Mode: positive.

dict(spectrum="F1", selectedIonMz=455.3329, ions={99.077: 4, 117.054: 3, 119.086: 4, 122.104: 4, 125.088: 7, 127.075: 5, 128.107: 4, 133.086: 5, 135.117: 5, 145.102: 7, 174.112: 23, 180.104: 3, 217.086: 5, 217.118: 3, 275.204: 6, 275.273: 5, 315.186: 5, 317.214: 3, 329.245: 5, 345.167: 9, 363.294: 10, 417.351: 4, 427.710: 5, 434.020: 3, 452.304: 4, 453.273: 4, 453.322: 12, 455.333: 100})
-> Small ions: 145.102 C11H13+, 135.117 C10H15+, 133.086 C6H13O3+, 117.054 C5H9O3+. Commonly read as 133.086 (polyethylene glycol unit), though other structures fit. Observed at 6.6 min.

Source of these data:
Source: Homo sapiens
Instrument: maXis
Study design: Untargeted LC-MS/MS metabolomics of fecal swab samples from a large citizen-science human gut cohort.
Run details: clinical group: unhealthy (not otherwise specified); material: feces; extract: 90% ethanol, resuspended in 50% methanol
Study: AmericanGut3K dataset
